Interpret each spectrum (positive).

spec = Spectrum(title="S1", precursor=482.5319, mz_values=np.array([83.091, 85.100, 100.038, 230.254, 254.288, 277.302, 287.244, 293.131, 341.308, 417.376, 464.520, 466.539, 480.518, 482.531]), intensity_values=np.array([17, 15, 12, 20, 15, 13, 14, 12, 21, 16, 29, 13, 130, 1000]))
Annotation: Neutral losses: H2O to 464.520. Formula candidates: C32H68NO+ 0.79. If right, neutral C32H67NO, [M+H]+. Under C32H68NO+: fragments: 464.520 C32H66N+, 254.288 C17H36N+, 85.100 C6H13+. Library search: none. Retention time: 720 s.

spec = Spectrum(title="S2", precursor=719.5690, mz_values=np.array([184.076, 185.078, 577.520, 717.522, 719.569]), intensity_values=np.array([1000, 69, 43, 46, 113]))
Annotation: Likely formula C39H79N2O7P ([M+H]+, ion C39H80N2O7P+). Retention time: 721 s.

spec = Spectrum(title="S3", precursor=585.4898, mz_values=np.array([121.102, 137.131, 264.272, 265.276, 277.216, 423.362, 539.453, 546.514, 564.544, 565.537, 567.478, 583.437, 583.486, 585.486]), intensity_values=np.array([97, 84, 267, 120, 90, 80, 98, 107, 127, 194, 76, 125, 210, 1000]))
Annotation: The ion is C38H65O4+. This scan alone may not settle the call. Retention time: 739 s.

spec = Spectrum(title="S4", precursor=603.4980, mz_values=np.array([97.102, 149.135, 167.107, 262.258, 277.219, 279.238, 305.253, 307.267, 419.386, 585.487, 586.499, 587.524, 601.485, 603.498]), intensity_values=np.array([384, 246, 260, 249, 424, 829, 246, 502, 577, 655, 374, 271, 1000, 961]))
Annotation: The ion is C38H67O5+. This scan alone may not settle the call. Retention time: 738 s.

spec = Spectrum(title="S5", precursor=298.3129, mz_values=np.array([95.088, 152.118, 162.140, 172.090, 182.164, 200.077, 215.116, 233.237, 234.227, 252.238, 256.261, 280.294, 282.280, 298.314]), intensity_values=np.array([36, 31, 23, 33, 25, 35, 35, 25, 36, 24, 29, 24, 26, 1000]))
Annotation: Tentative composition C19H40NO+. This scan alone may not settle the call. Retention time: 718 s.

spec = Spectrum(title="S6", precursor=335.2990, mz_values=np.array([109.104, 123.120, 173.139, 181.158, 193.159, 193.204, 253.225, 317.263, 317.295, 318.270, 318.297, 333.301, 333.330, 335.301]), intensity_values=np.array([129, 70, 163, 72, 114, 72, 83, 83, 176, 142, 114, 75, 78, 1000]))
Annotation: Neutral losses: NH3 to 318.270. Small ions: 109.104 C8H13+. Formula: undetermined. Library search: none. Retention time: 717 s.

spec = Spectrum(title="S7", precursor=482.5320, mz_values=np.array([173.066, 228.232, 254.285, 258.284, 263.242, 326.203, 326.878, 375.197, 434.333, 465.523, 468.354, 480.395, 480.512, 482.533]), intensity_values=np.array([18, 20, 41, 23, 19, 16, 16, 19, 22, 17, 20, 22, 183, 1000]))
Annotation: Formula candidates: C32H68NO+ 0.23. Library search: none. Retention time: 718 s.

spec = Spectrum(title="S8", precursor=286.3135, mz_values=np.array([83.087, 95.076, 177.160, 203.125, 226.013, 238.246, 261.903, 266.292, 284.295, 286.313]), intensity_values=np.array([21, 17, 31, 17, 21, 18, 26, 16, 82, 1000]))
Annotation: The ion is C18H40NO+. This scan alone may not settle the call. Retention time: 717 s.

spec = Spectrum(title="S9", precursor=620.4672, mz_values=np.array([97.100, 183.176, 257.215, 258.215, 265.253, 271.233, 279.272, 311.300, 350.251, 364.263, 365.265, 380.225, 479.445, 620.467]), intensity_values=np.array([61, 73, 1000, 133, 78, 92, 72, 139, 62, 286, 64, 83, 283, 381]), assignment=["C7H13+", "C12H23O+", "", "", "C18H33O+", "", "C19H35O+", "", "C17H37NO4P+", "C18H39NO4P+", "", "C17H35NO6P+", "C31H59O3+ loss of C2H8NO4P", "precursor"])
Annotation: Tentatively the lipid PE O-28:1 (C33H66NO7P, [M+H]+). Retention time: 735 s.

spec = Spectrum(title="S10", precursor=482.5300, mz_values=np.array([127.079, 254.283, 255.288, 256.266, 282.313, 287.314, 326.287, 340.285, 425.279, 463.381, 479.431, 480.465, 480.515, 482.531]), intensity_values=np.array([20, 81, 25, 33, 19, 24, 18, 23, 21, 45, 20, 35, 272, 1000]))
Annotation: Formula candidates: C32H68NO+ 0.14. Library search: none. Retention time: 716 s.

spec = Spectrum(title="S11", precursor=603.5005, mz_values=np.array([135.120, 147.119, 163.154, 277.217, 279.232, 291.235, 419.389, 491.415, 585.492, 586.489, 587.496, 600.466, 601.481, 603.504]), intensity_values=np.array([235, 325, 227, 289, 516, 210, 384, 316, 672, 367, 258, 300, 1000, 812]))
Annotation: Tentative composition C38H67O5+. Retention time: 739 s.

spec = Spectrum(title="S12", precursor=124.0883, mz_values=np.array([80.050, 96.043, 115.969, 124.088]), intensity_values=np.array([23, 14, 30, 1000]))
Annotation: The ion is C6H10N3+. This scan alone may not settle the call. Retention time: 724 s.

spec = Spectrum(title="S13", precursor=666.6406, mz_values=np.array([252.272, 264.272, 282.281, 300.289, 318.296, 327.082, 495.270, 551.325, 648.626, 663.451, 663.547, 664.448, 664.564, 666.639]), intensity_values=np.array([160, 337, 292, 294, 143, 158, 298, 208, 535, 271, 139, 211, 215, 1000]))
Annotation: The ion is C42H84NO4+. Retention time: 734 s.

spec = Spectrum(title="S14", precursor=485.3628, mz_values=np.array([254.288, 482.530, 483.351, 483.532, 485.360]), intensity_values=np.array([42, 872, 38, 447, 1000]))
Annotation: Tentative composition C29H50NaO4+. Another ion of the same compound would help confirm this. Some main peaks are unassigned, so the spectrum may be mixed. Retention time: 722 s.

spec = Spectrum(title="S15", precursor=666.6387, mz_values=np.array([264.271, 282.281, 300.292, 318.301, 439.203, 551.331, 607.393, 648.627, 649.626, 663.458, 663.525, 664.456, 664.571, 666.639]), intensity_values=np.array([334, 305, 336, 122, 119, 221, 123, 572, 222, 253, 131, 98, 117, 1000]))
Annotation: Tentatively the lipid Cer 42:1;O3 (C42H83NO4, [M+H]+). Retention time: 733 s.

spec = Spectrum(title="S16", precursor=311.2969, mz_values=np.array([83.083, 93.066, 97.063, 111.116, 121.101, 135.118, 139.113, 149.140, 167.184, 185.153, 247.243, 265.253, 266.259, 311.296]), intensity_values=np.array([252, 105, 159, 177, 100, 191, 115, 179, 113, 105, 534, 309, 252, 1000]), assignment=["", "", "", "C8H15+", "C9H13+ loss of C11H26O2", "C10H15+ loss of C10H24O2", "C9H15O+ loss of C11H24O", "", "", "C11H21O2+ loss of C9H18", "C18H31+ loss of C2H8O2", "C18H33O+ loss of C2H6O", "", "precursor"])
Annotation: Likely formula C20H38O2 ([M+H]+, ion C20H39O2+). Class: Fatty Acyls. Retention time: 734 s.

spec = Spectrum(title="S17", precursor=719.5744, mz_values=np.array([125.001, 184.076, 185.080, 538.529, 556.532, 577.515, 717.524, 719.570]), intensity_values=np.array([52, 1000, 54, 42, 67, 56, 63, 223]), assignment=["", "", "", "", "C34H70NO4+ loss of C5H10NO3P", "", "", "precursor"])
Annotation: Likely formula C39H79N2O7P ([M+H]+, ion C39H80N2O7P+). Retention time: 723 s.

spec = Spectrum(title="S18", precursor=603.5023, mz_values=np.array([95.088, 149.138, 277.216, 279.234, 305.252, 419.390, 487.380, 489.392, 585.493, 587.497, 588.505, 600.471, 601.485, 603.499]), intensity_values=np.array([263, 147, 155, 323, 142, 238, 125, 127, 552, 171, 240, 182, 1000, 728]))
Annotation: Tentative composition C38H67O5+. Retention time: 732 s.

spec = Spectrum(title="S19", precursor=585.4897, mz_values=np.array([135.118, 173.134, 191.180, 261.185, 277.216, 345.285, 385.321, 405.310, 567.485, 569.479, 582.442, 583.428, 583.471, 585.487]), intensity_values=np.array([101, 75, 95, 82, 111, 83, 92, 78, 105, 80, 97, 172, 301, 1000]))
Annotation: Tentative composition C38H65O4+. Retention time: 730 s.

spec = Spectrum(title="S20", precursor=611.5358, mz_values=np.array([115.088, 116.073, 133.096, 351.304, 352.291, 357.318, 369.312, 370.318, 387.320, 591.583, 608.467, 609.433, 609.490, 611.536]), intensity_values=np.array([176, 30, 48, 175, 91, 53, 176, 47, 84, 30, 46, 45, 38, 1000]), assignment=["C5H11N2O+", "C5H10NO2+", "C5H13N2O2+", "C21H39N2O2+", "", "", "C21H41N2O3+", "", "C21H43N2O4+", "", "", "", "", "precursor"])
Annotation: Likely NAOrn 15:0/16:0, CCCCCCCCCCCCCCC(=O)OC(CCCCCCCC)CCCCCCC(=O)NC(CCCN)C(=O)O or a close isomer (C36H70N2O5, [M+H]+). Retention time: 722 s.

spec = Spectrum(title="S21", precursor=585.4899, mz_values=np.array([131.088, 133.104, 163.110, 195.139, 231.137, 269.228, 305.246, 317.250, 352.250, 477.398, 521.442, 567.477, 583.438, 585.486]), intensity_values=np.array([91, 134, 84, 84, 93, 84, 248, 96, 108, 84, 123, 131, 395, 1000]), assignment=["C10H11+", "", "", "C12H19O2+", "C15H19O2+", "C20H29+", "C20H33O2+", "C21H33O2+", "", "C30H53O4+ loss of C8H12", "C36H57O2+ loss of C2H8O2", "C38H63O3+ loss of H2O", "", "precursor"])
Annotation: Tentative composition C38H65O4+. This scan alone may not settle the call. Retention time: 731 s.

spec = Spectrum(title="S22", precursor=620.4669, mz_values=np.array([97.103, 183.176, 257.214, 258.217, 262.258, 266.282, 279.270, 311.298, 364.264, 380.230, 479.446, 480.453, 617.477, 620.467]), intensity_values=np.array([58, 75, 1000, 128, 79, 50, 67, 134, 259, 89, 232, 79, 111, 423]), assignment=["C7H13+", "C12H23O+", "C15H29O3+", "", "", "", "C19H35O+", "C20H39O2+", "C18H39NO4P+", "", "C31H59O3+ loss of C2H8NO4P", "", "", "precursor"])
Annotation: Tentatively the lipid PE O-28:1 (C33H66NO7P, [M+H]+). Retention time: 737 s.

spec = Spectrum(title="S23", precursor=719.5737, mz_values=np.array([125.000, 184.076, 185.078, 538.515, 556.532, 717.527, 719.572]), intensity_values=np.array([64, 1000, 60, 49, 107, 44, 154]), assignment=["", "", "", "", "C34H70NO4+ loss of C5H10NO3P", "", "precursor"])
Annotation: Likely formula C39H79N2O7P ([M+H]+, ion C39H80N2O7P+). Retention time: 728 s.

spec = Spectrum(title="S24", precursor=124.0880, mz_values=np.array([80.049, 83.060, 96.046, 124.088]), intensity_values=np.array([23, 17, 18, 1000]), assignment=["C5H6N+ loss of CH4N2", "C4H7N2+ loss of C2H3N", "", "precursor"])
Annotation: Tentative composition C6H10N3+. Retention time: 723 s.

spec = Spectrum(title="S25", precursor=611.5380, mz_values=np.array([83.084, 115.089, 116.070, 133.100, 159.082, 184.079, 351.298, 352.296, 357.315, 369.314, 387.330, 593.516, 609.515, 611.537]), intensity_values=np.array([56, 176, 65, 92, 50, 56, 152, 122, 55, 159, 61, 52, 51, 1000]), assignment=["C6H11+", "C5H11N2O+", "C5H10NO2+", "C10H13+", "C11H11O+", "C12H10NO+", "", "", "C20H41N2O3+", "C21H41N2O3+", "", "", "", "precursor"])
Annotation: [M+H]+ of C36H70N2O5; a weak lead is NAOrn 15:0/16:0, CCCCCCCCCCCCCCC(=O)OC(CCCCCCCC)CCCCCCC(=O)NC(CCCN)C(=O)O or something close to it. Retention time: 719 s.
Candidates for C36H70N2O5 [M+H]+, with the chance of each: 5-amino-2-(9-decanoyloxyhenicosanoylamino)pentanoic acid, CCCCCCCCCCCCC(CCCCCCCC(=O)NC(CCCN)C(=O)O)OC(=O)CCCCCCCCC (5%); NAOrn 15:0/16:0, CCCCCCCCCCCCCCC(=O)OC(CCCCCCCC)CCCCCCC(=O)NC(CCCN)C(=O)O (5%); 5-amino-2-(7-octadecanoyloxytridecanoylamino)pentanoic acid, CCCCCCCCCCCCCCCCCC(=O)OC(CCCCCC)CCCCCC(=O)NC(CCCN)C(=O)O (4%); CCCCCCCCCCCCCCCCC(=O)OC(CCCCCC)CCCCCCC(=O)NC(CCCN)C(=O)O (3%); not listed (83%)

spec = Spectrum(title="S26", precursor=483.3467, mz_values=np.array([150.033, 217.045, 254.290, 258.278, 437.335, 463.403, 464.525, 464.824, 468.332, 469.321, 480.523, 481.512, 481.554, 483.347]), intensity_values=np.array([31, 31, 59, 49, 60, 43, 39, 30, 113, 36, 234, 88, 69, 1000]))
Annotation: Tentative composition C31H47O4+. This scan alone may not settle the call. Retention time: 725 s.

spec = Spectrum(title="S27", precursor=620.4662, mz_values=np.array([95.086, 257.214, 258.218, 266.288, 271.231, 299.262, 364.261, 365.268, 380.221, 479.445, 480.446, 481.459, 618.476, 620.468]), intensity_values=np.array([47, 1000, 173, 70, 97, 53, 219, 67, 60, 192, 99, 42, 48, 485]), assignment=["C7H11+", "C15H29O3+", "", "C18H36N+", "", "", "C18H39NO4P+", "", "C17H35NO6P+", "C31H59O3+ loss of C2H8NO4P", "C30H58NO3+ loss of C3H9O4P", "", "", "precursor"])
Annotation: Tentatively the lipid PE O-28:1 (C33H66NO7P, [M+H]+). Retention time: 736 s.

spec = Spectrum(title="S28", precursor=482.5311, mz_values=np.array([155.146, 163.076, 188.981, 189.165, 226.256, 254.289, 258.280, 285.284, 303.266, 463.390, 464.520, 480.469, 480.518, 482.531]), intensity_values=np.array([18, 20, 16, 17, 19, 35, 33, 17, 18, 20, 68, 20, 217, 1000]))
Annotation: Neutral losses: H2O to 464.520. Formula candidates: C32H68NO+ 0.81. If right, neutral C32H67NO, [M+H]+. Under C32H68NO+: assigned ions: 464.520 C32H66N+, 258.280 C16H36NO+, 254.289 C17H36N+, 226.256 C15H32N+. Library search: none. Retention time: 722 s.

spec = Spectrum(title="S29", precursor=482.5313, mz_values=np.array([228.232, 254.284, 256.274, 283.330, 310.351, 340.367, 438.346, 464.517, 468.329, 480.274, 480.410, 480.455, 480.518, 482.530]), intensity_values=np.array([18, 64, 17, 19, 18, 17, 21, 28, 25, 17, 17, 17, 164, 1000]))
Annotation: Formula candidates: C32H68NO+ 0.28. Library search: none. Retention time: 724 s.

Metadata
Organism: Mus musculus
Acquired on: maXis
Study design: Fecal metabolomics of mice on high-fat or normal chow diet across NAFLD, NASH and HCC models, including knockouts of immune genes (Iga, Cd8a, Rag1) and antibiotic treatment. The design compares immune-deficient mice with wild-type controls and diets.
Run details: treatment: high-fat diet; health: NASH, HCC, CD8KO; strain: C57Bl/6; antibiotics: none; extract: ethanol-water (9:1); method: reverse phase C18, ESI positive, maXis Impact HD; material: feces; time: 11 months; genotype: Cd8a knockout
Project: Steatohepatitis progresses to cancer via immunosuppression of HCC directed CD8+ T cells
Keywords: Steatohepatitis, cancer, immunosuppression, NASH, NAFLD, HCC
